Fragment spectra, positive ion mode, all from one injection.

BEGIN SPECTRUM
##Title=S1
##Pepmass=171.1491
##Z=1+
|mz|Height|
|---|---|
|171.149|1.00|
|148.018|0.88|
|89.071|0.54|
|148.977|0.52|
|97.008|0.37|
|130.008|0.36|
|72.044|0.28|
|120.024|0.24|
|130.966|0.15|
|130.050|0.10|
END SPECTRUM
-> Composition C9H19N2O+; not identified further. A better scan would help confirm this. Some main peaks are unassigned, so the spectrum may be mixed. Elutes at 3.0 min.

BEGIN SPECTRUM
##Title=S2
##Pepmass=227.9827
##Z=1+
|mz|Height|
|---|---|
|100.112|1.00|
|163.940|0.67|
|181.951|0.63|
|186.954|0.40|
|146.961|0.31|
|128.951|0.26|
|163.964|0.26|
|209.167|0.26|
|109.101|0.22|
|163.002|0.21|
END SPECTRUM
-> Likely iron adduct ion: FeC6H8N2O4+. Elutes at 3.0 min.

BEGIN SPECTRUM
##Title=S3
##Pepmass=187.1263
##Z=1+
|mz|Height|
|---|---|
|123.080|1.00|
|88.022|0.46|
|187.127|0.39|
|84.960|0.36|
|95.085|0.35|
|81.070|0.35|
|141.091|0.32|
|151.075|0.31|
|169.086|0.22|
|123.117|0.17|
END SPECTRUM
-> Tentative composition C9H19N2S+. Elutes at 3.0 min.

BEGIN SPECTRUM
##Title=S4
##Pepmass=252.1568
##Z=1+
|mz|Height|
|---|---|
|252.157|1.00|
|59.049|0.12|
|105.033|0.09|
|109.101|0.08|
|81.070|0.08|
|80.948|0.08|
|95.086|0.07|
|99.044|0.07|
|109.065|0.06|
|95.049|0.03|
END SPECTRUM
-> Ion C12H23NNaO3+, likely [M+Na]+ of C12H23NO3; structure open. This ion alone may not settle the call. Elutes at 3.0 min.
Peak formulas, by exact mass: 59.049 C3H7O+; 81.070 C6H9+; 95.049 C6H7O+; 95.086 C7H11+; 99.044 C5H7O2+; 105.033 C7H5O+; 109.065 C7H9O+; 109.101 C8H13+; 252.157 precursor

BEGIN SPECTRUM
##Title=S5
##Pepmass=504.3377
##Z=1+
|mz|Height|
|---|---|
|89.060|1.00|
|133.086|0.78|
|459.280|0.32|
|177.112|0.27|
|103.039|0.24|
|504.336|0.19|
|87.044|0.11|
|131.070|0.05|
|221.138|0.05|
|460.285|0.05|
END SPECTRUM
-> Tentatively CCOCCOCCOCCOCCOCCOCCOCCOCCOCCOCCO (C22H46O11, [M+NH4]+). Elutes at 3.0 min.
Peak formulas, by exact mass: 87.044 C4H7O2+; 89.060 C4H9O2+; 103.039 C4H7O3+; 131.070 C6H11O3+; 133.086 C6H13O3+; 177.112 C8H17O4+; 221.138 C10H21O5+; 459.280 C20H43O11+ (loss of C2H7N); 504.336 precursor
Structure candidates for C22H46O11 [M+NH4]+, most likely first: 63% CCOCCOCCOCCOCCOCCOCCOCCOCCOCCOCCO; 3% OCCOCCOCCOCCOCCCCOCCOCCOCCOCCOCCO; 34% none of these

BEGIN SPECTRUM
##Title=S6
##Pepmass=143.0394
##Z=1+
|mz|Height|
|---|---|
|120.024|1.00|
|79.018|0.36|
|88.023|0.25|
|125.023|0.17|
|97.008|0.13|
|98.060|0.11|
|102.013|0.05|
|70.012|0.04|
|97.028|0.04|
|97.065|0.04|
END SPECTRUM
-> Small ions: 98.060 C5H8NO+. Elutes at 3.0 min.

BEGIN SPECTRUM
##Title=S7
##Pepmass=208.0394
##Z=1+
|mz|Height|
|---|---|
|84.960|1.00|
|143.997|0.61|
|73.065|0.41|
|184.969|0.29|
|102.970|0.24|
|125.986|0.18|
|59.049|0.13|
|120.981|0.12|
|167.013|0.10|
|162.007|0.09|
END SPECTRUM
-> Likely calcium adduct ion: CaC7H10N3O2+. Elutes at 3.1 min.

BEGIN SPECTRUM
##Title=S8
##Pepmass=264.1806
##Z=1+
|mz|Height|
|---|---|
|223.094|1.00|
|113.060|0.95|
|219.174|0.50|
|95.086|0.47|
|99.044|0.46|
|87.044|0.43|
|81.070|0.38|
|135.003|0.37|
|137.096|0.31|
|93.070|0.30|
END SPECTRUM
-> Composition C12H26NO5+; not identified further. This ion alone may not settle the call. Elutes at 3.1 min.
Peak formulas, by exact mass: 81.070 C6H9+; 87.044 C4H7O2+; 93.070 C7H9+; 95.086 C7H11+; 99.044 C5H7O2+; 113.060 C6H9O2+; 137.096 C9H13O+

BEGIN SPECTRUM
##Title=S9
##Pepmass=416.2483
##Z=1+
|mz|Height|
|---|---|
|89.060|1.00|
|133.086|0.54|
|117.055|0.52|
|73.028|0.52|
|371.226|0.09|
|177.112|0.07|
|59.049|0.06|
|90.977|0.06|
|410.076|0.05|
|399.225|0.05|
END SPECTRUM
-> Ion C17H38NO10+, likely [M+NH4]+ of C17H34O10; structure open. Elutes at 3.1 min.
Peak formulas, by exact mass: 59.049 C3H7O+; 73.028 C3H5O2+; 89.060 C4H9O2+; 117.055 C5H9O3+; 133.086 C6H13O3+; 177.112 C8H17O4+; 371.226 C16H35O9+ (loss of CH3NO)
Structure candidates for C17H34O10 [M+NH4]+, most likely first: 21% O=COCCOCCOCCOCCOCCOCCOCCOCCO (in silico); 79% none of these

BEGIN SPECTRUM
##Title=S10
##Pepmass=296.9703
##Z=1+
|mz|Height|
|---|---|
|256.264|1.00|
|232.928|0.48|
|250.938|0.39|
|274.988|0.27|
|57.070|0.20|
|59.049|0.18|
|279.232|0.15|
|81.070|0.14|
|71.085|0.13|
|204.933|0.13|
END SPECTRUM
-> Small ions: 81.070 C6H9+, 71.085 C5H11+, 59.049 C3H7O+, 57.070 C4H9+. Elutes at 3.1 min.

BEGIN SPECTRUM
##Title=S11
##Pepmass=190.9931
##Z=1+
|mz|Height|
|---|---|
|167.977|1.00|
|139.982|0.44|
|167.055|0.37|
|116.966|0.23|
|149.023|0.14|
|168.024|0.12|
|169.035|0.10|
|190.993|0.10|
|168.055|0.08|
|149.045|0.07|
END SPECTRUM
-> Reads as inorganic or metal-containing ion. Elutes at 3.1 min.

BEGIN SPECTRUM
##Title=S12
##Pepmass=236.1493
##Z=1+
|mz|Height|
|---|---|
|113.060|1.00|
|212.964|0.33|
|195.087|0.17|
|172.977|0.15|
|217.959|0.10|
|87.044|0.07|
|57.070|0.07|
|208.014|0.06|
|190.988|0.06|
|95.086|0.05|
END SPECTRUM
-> Tentative composition C10H22NO5+. The call may need more than this one scan. Elutes at 3.1 min.
Peak formulas, by exact mass: 57.070 C4H9+; 87.044 C4H7O2+; 95.086 C7H11+; 113.060 C6H9O2+
Structure candidates for C10H18O5 [M+NH4]+, most likely first: 8% 2-[2-(2-hydroxyethoxy)ethoxy]ethyl 2-methylprop-2-enoate, C=C(C)C(=O)OCCOCCOCCO; 3% O=C(OCCOCCOCCO)C1CC1 (in silico); 89% none of these

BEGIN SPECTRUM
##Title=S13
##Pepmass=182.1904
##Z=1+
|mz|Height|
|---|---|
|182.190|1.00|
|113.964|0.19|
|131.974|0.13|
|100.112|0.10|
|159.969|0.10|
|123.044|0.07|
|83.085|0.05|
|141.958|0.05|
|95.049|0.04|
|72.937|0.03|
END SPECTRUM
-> Tentative composition C12H24N+. Elutes at 3.1 min.

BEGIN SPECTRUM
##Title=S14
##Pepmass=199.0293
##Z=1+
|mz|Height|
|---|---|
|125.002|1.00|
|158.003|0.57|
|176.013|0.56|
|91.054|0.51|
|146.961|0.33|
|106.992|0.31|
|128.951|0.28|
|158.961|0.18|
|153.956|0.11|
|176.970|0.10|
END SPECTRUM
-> Not annotated. Elutes at 3.2 min.

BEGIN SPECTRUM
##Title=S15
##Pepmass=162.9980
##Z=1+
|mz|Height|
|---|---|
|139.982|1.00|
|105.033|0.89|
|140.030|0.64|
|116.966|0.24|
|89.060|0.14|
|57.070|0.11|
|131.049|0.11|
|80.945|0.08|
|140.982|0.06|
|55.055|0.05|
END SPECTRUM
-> Reads as inorganic or metal-containing ion. A better scan would help confirm this. Elutes at 3.2 min.

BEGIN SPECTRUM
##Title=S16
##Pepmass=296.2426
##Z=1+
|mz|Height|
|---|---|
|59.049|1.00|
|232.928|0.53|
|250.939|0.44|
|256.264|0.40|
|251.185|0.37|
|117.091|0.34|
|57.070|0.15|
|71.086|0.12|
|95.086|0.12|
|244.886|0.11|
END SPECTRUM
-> Ion C14H34NO5+, likely [M+NH4]+ of C14H30O5; structure open. Elutes at 3.2 min.
Peak formulas, by exact mass: 57.070 C4H9+; 59.049 C3H7O+; 71.086 C5H11+; 95.086 C7H11+; 117.091 C6H13O2+; 251.185 C12H27O5+ (loss of C2H7N)
Structure candidates for C14H30O5 [M+NH4]+, most likely first: 11% 2-[2-[2-(2-ethoxypropoxy)propoxy]propoxy]propan-1-ol, CCOC(C)COC(C)COC(C)COC(C)CO; 10% CCOCC(C)OCC(C)OCC(C)OCC(C)O; 79% none of these

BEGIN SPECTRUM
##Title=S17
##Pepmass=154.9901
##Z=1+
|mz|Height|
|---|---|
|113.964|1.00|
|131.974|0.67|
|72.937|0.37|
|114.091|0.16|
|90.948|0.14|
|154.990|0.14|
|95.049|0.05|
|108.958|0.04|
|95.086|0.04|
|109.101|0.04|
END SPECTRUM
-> Reads as inorganic or metal-containing ion. Elutes at 3.2 min.

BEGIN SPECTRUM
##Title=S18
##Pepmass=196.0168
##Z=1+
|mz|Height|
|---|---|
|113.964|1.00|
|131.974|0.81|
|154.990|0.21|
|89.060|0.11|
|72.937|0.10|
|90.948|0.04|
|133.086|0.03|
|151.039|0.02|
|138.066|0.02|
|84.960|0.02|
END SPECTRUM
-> Reads as inorganic or metal-containing ion. Elutes at 3.2 min.

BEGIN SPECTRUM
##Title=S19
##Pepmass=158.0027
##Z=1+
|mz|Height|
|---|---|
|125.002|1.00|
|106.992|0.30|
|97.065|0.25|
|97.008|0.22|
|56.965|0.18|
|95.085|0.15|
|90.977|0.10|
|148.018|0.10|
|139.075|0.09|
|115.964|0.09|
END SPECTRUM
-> Unassigned. Elutes at 3.2 min.

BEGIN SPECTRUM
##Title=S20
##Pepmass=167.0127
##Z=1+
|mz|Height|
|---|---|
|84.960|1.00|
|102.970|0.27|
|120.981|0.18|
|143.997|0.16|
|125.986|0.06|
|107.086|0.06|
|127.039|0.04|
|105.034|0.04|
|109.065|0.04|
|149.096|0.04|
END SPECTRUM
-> Reads as inorganic or metal-containing ion. Elutes at 3.2 min.

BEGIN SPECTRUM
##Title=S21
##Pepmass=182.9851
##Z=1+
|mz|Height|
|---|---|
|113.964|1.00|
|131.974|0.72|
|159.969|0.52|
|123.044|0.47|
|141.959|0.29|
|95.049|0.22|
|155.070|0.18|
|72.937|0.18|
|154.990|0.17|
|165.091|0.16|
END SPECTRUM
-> Likely iron adduct ion: FeC5H7N2O2+. Elutes at 3.2 min.

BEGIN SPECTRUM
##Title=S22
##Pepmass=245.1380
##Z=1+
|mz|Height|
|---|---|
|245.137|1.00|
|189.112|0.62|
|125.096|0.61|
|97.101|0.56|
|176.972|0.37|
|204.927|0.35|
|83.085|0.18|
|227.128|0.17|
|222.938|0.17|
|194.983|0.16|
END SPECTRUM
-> Neutral losses: H2O to 227.128, C6H10O5 to 83.085. Tentative formulas, best first: C12H21O5+ (69% of fragment height). If right, neutral C12H20O5, [M+H]+. Assuming C12H21O5+: assigned ions: 227.128 C12H19O4+, 189.112 C9H17O4+, 125.096 C8H13O+, 97.101 C7H13+, 83.085 C6H11+. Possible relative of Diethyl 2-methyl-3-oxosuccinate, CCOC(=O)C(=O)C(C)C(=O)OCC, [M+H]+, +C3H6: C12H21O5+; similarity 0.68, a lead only. Elutes at 3.2 min.

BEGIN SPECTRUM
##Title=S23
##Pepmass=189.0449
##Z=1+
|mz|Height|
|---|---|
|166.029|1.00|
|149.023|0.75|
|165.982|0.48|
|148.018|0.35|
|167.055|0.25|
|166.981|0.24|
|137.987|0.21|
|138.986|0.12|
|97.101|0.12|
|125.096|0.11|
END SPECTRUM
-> Likely iron adduct ion: FeC6H15NO2+. Elutes at 3.2 min.

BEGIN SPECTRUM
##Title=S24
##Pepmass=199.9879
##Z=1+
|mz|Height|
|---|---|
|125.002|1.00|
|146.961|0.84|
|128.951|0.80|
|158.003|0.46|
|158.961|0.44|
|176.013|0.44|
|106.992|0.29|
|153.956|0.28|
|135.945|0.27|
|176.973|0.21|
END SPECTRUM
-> Likely iron adduct ion: FeC5H8N2O3+. Elutes at 3.3 min.

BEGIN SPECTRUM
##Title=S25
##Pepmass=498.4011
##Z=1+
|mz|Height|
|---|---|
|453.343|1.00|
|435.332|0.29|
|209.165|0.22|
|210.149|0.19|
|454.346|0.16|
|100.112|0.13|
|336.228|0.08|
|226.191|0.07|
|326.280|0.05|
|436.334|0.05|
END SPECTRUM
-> Neutral losses: C2H7N to 453.343. Small ions: 100.112 C6H14N+. Elutes at 3.3 min.

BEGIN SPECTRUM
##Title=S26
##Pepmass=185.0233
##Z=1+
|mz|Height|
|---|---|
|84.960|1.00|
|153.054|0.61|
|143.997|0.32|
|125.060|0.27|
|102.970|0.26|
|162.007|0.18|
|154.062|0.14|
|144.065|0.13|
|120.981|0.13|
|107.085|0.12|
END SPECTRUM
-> Not annotated. Elutes at 3.3 min.

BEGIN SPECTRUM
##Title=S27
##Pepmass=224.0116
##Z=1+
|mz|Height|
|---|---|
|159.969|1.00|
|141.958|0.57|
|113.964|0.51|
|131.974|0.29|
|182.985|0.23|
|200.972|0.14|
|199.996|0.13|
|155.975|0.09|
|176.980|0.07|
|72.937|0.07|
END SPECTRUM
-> Reads as inorganic or metal-containing ion. Elutes at 3.3 min.

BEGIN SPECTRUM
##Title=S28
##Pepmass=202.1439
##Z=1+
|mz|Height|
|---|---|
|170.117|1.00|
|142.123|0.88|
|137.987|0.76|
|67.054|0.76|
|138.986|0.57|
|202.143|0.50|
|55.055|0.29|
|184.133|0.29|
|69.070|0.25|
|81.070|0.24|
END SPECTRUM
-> Ion C10H20NO3+, likely [M+H]+ of C10H19NO3; structure open. Elutes at 3.3 min.
Peak formulas, by exact mass: 55.055 C4H7+; 67.054 C5H7+; 69.070 C5H9+; 81.070 C6H9+; 142.123 C8H16NO+ (loss of C2H4O2); 170.117 C9H16NO2+ (loss of CH4O); 184.133 C10H18NO2+ (loss of H2O); 202.143 precursor

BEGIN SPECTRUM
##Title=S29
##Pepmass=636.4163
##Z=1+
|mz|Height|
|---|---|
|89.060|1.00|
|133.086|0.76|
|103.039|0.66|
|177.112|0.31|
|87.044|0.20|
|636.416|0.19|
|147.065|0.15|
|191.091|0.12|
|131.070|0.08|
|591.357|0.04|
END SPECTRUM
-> Ion C28H62NO14+, likely [M+NH4]+ of C28H58O14; structure open. Class: Organooxygen compounds. Elutes at 3.3 min.
Peak formulas, by exact mass: 87.044 C4H7O2+; 89.060 C4H9O2+; 103.039 C4H7O3+; 131.070 C6H11O3+; 133.086 C6H13O3+; 147.065 C6H11O4+; 177.112 C8H17O4+; 191.091 C8H15O5+; 591.357 C26H55O14+ (loss of C2H7N); 636.416 precursor
Structure candidates for C28H58O14 [M+NH4]+, most likely first: 19% CCOCCOCCOCCOCCOCCOCCOCCOCCOCCOCCOCCOCCOCCO; 13% OCCOCCOCCOCCOCCOCCOCCCCOCCOCCOCCOCCOCCOCCO (in silico); 68% none of these

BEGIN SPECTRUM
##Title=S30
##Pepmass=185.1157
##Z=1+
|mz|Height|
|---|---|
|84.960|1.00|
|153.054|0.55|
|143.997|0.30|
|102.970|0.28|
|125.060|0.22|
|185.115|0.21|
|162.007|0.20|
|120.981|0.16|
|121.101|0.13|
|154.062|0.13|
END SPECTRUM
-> Small ions: 125.060 C7H9O2+, 121.101 C9H13+. Elutes at 3.3 min.

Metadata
Instrument: Q Exactive
Run type: blank
Method: C18 positive ESI Q Exactive Plus
Study: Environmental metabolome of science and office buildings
Tags: built environment
